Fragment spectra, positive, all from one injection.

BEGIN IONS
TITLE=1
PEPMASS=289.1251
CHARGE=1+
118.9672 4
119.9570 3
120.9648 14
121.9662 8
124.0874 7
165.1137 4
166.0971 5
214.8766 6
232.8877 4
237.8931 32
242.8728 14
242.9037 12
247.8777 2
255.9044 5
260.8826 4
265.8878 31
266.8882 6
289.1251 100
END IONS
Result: Tentative composition C11H22NaO7+. This ion alone may not settle the call. Some main peaks are unassigned, so the spectrum may be mixed. Retention 9.9 min.

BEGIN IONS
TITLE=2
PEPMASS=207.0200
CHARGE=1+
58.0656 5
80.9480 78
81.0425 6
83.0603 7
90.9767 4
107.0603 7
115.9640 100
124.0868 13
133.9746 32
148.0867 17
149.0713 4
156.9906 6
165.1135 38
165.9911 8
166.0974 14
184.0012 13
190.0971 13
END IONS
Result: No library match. No formula scored well. Retention 9.8 min.

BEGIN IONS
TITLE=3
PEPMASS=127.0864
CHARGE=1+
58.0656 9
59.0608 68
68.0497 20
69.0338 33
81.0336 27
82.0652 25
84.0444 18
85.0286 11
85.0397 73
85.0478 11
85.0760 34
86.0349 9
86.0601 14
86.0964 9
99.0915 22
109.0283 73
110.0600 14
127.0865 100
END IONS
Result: Likely formula C6H10N2O ([M+H]+, ion C6H11N2O+). (p = 0.92). Retention 9.7 min.
Chance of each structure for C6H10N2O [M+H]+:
2,4-dimethyl-4,5-dihydro-1H-pyrimidin-6-one, CC1=NC(C)CC(=O)N1 (0.32)
2,5-dimethyl-4,5-dihydro-1H-pyrimidin-6-one, CC1=NCC(C)C(=O)N1 (0.12)
2-methyl-1,4,5,6-tetrahydro-1,3-diazepin-7-one, CC1=NCCCC(=O)N1 (0.05)
other (0.51)
Peak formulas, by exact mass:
127.0865 C6H11N2O+ precursor
110.0600 C6H8NO+ (loss of NH3)
99.0915 C5H11N2+ (loss of CO)
86.0601 C4H8NO+ (loss of C2H3N)
85.0760 C4H9N2+ (loss of C2H2O)
85.0397 C3H5N2O+ (loss of C3H6)
84.0444 C4H6NO+ (loss of C2H5N)
82.0652 C5H8N+ (loss of CH3NO)
81.0336 C5H5O+ (loss of CH6N2)
69.0338 C4H5O+ (loss of C2H6N2)
68.0497 C4H6N+ (loss of C2H5NO)
59.0608 C2H7N2+ (loss of C4H4O)
58.0656 C3H8N+ (loss of C3H3NO)

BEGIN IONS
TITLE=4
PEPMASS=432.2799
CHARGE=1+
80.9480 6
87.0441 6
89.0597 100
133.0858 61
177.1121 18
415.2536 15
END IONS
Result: [M+NH4]+ of C18H38O10, probably Nonaethylene glycol, OCCOCCOCCOCCOCCOCCOCCOCCOCCO. Class: Organooxygen compounds. (p = 0.88). Retention 9.8 min.
Chance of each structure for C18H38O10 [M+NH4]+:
Nonaethylene glycol, OCCOCCOCCOCCOCCOCCOCCOCCOCCO (0.88)
other (0.12)
Peak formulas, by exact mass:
415.2536 C18H39O10+ (loss of NH3)
177.1121 C8H17O4+
89.0597 C4H9O2+
87.0441 C4H7O2+

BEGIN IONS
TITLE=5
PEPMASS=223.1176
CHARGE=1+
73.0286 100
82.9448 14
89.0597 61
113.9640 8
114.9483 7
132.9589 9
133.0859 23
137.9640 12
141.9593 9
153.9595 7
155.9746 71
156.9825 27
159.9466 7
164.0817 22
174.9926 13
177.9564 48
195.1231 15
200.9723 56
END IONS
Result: [M+H]+ of C9H18O6, probably 2-[2-[2-(2-hydroxyethoxy)ethoxy]ethoxy]ethyl formate, O=COCCOCCOCCOCCO. Some main peaks are unassigned, so the spectrum may be mixed. Retention 9.7 min.

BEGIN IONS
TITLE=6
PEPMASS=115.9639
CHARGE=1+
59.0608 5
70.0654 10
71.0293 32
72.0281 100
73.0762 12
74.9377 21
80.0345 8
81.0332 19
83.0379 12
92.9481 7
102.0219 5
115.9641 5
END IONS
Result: Reads as nickel adduct ion (NiC2H4NO+). This scan alone may not settle the call. (p = 0.76). Retention 9.9 min.

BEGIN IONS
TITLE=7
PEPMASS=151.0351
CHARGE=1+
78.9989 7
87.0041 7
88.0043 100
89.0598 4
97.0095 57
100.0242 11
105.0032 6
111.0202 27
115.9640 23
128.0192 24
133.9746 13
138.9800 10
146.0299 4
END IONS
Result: Reads as magnesium adduct ion (MgC5H7N2O2+). This scan alone may not settle the call. (p = 0.80). Retention 9.9 min.

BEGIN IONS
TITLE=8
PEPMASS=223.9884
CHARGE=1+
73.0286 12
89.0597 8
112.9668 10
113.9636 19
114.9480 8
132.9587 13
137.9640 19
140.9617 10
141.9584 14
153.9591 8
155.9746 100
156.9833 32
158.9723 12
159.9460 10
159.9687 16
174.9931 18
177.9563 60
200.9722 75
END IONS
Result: Likely inorganic or metal-containing ion. (p = 0.80). Retention 9.9 min.

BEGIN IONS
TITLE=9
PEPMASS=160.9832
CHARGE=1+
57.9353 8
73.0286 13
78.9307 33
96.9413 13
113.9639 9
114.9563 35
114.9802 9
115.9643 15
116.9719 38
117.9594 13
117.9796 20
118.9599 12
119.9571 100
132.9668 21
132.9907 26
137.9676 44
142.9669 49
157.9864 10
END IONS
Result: Likely inorganic or metal-containing ion. (p = 0.80). Retention 9.9 min.

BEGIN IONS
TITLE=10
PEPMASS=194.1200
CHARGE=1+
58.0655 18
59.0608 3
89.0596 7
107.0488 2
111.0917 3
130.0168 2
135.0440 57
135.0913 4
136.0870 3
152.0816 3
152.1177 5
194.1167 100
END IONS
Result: Likely formula C11H15NO2 ([M+H]+, ion C11H16NO2+). (p = 0.89). Retention 9.8 min.
Peak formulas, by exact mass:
194.1167 C11H16NO2+ precursor
135.0440 C8H7O2+ (loss of C3H9N)
107.0488 C7H7O+ (loss of C4H9NO)
58.0655 C3H8N+

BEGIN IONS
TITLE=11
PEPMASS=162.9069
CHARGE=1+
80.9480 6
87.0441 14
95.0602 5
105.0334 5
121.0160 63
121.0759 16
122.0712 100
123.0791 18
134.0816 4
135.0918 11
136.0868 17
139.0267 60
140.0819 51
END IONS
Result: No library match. No formula scored well. Retention 9.8 min.

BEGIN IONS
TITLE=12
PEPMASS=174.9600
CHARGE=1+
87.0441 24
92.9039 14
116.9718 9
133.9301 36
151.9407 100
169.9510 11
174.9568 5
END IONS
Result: Likely inorganic or metal-containing ion. (p = 0.80). Retention 9.9 min.

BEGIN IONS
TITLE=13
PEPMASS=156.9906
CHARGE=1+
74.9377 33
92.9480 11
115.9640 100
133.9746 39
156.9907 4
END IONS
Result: Likely inorganic or metal-containing ion. (p = 0.80). Retention 9.8 min.

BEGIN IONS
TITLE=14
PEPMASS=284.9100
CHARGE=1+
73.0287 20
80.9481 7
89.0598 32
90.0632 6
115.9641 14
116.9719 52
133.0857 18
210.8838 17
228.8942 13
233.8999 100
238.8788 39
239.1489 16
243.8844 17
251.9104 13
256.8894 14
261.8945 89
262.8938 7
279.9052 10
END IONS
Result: Likely inorganic or metal-containing ion. (p = 0.80). Retention 9.9 min.

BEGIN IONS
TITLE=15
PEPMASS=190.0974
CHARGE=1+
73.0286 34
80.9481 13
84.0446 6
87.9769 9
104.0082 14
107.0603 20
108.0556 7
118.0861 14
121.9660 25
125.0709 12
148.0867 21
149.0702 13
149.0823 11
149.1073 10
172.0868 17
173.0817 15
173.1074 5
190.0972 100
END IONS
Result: The ion is C10H12N3O+. This scan alone may not settle the call. Retention 9.8 min.

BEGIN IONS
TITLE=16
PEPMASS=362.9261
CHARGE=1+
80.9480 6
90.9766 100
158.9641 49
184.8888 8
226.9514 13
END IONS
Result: Reads as salt cluster ion (C5H5O10Na6+). (p = 0.94). Retention 9.8 min.

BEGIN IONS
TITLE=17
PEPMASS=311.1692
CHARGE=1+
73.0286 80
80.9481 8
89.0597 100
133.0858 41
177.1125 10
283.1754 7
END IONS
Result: [M+H]+ of C13H26O8, probably O=COCCOCCOCCOCCOCCOCCO. Class: Carboxylic acids and derivatives. (p = 0.71). Retention 9.9 min.
Chance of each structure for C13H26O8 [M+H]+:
O=COCCOCCOCCOCCOCCOCCO (0.71)
O=C(O)CCOCCOCCOCCOCCOCCO (0.03)
other (0.26)
Peak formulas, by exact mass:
283.1754 C12H27O7+ (loss of CO)
177.1125 C8H17O4+
89.0597 C4H9O2+
73.0286 C3H5O2+

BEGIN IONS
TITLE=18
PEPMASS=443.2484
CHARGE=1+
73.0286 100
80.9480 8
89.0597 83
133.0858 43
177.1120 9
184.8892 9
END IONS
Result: Likely formula C19H38O11 ([M+H]+, ion C19H39O11+). (p = 0.76). Retention 9.9 min.
Chance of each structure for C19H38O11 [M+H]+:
O=COCCOCCOCCOCCOCCOCCOCCOCCOCCO (in silico) (0.17)
O=C(O)CCOCCOCCOCCOCCOCCOCCOCCOCCO (0.05)
other (0.78)
Peak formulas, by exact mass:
177.1120 C8H17O4+
89.0597 C4H9O2+
73.0286 C3H5O2+

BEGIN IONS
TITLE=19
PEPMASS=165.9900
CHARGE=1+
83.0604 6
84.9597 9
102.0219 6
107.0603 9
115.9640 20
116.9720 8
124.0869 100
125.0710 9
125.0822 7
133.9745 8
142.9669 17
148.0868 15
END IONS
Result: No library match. No formula scored well. Retention 9.9 min.

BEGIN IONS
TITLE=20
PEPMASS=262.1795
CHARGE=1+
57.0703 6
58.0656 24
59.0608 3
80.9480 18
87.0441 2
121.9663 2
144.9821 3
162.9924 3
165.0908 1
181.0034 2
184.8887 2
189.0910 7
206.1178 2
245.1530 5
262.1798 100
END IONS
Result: The ion is C16H24NO2+. This scan alone may not settle the call. (p = 0.96). Retention 9.8 min.
Peak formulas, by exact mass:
262.1798 C16H24NO2+ precursor
245.1530 C16H21O2+ (loss of NH3)
206.1178 C12H16NO2+ (loss of C4H8)
189.0910 C12H13O2+ (loss of C4H11N)
165.0908 C10H13O2+ (loss of C6H11N)
87.0441 C4H7O2+
58.0656 C3H8N+
57.0703 C4H9+

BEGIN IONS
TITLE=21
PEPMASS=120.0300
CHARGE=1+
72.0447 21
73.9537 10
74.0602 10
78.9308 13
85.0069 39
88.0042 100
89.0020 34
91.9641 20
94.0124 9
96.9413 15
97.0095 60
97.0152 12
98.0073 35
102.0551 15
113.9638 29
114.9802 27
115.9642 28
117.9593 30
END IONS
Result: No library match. No formula scored well. Neutral losses: CH4O to 88.0042. Small ions: 72.0447 C3H6NO+. Retention 9.9 min.

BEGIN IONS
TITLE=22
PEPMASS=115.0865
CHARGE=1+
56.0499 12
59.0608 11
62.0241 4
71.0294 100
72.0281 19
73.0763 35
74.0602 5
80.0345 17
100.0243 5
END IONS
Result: Likely formula C5H10N2O ([M+H]+, ion C5H11N2O+). Some main peaks are unassigned, so the spectrum may be mixed. Retention 9.8 min.

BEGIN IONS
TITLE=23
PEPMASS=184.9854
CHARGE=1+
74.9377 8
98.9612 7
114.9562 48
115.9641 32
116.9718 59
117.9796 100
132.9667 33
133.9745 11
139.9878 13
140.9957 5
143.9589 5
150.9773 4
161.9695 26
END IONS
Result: Likely inorganic or metal-containing ion. (p = 0.80). Retention 9.9 min.

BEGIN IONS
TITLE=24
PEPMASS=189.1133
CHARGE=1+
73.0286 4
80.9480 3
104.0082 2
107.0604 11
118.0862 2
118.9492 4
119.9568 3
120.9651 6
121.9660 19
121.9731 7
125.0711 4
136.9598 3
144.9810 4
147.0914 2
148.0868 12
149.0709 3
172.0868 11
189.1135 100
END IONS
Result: The ion is C10H13N4+. Retention 9.8 min.

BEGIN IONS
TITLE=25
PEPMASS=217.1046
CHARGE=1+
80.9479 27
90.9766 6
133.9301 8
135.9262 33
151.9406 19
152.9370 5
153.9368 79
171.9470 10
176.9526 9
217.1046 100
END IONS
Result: Likely inorganic or metal-containing ion. (p = 0.80). Retention 9.9 min.

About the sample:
MS platform: Q Exactive
Run type: blank
Method: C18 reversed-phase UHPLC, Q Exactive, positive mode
Project: EMP 500 Metabolomics
Accession: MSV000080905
